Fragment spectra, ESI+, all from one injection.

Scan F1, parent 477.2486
strong (>30%): 207.066 [C11H11O4+]
medium (5-30%): 177.056 [C10H9O3+] 123.080 123.042 137.094 247.099 99.044 [C5H7O2+] 125.059 [C7H9O2+] 208.067 203.144 [C14H19O+] 135.081 [C9H11O+] 179.070 [C10H11O3+] 149.058 95.086 [C7H11+] 145.101 [C11H13+] 263.128 [C15H19O4+] 97.065 [C6H9O+] 139.075 [C8H11O2+] 477.250 [precursor] 113.059 [C6H9O2+] 132.082 121.104 189.087 197.117 [C11H17O3+] 177.131 136.076 109.071 194.086 137.058 159.116 [C12H15+] 195.068 173.082 [C8H13O4+] 311.146 188.072 293.134 329.142
Interpretation: C26H37O8+; most likely C26H36O8 as [M+H]+. No structure assigned. This scan alone may not settle the call. Retention time: 4.2 min.

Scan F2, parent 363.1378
strong (>30%): 175.113 [C12H15O+] 107.049 [C7H7O+]
medium (5-30%): 176.116 165.038 [C9H9OS+] 189.034 147.081 [C10H11O+] 131.050 [C9H7O+] 160.076 [C10H10NO+] 133.066 [C9H9O+] 108.051 132.055
weak (<5%): 148.076 [C9H10NO+] 91.055 [C7H7+] 132.081 [C9H10N+] 107.084 119.087 [C9H11+] 150.009 99.042 216.139 176.071 177.037 233.100 166.043 193.083 247.137 309.076 109.065 119.049 137.101 218.073 195.135 229.068 205.124 131.084 169.092 113.058
Interpretation: Best ion formula, uncertain: C18H23N2O4S+. Retention time: 4.3 min.

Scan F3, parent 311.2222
strong (>30%): 209.117 [C12H17O3+]
medium (5-30%): 153.057 123.081 111.045 [C6H7O2+] 237.112 191.107 133.101 [C10H13+] 137.098 [C9H13O+] 109.100 121.103 [C9H13+] 123.040 309.167 210.125 107.087 145.101 [C11H13+] 238.115 109.065 [C7H9O+] 181.050 95.085 [C7H11+] 157.101 [C12H13+] 111.080 [C7H11O+] 105.070 [C8H9+] 83.086 [C6H11+]
weak (<5%): 159.120 161.135 121.062 149.097 [C10H13O+] 167.073 79.055 [C6H7+] 193.084 173.098 83.051 164.037 124.087 105.046 123.115
Interpretation: Best ion formula, uncertain: C18H31O4+. Retention time: 4.3 min.

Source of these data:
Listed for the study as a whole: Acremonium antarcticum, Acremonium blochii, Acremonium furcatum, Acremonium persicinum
Mass spectrometer: impact HD
Preparation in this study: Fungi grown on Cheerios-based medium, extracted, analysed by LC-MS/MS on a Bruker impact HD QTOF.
Method: LC-MS/MS, Bruker impact HD
Medium: Cheerios-based medium
Data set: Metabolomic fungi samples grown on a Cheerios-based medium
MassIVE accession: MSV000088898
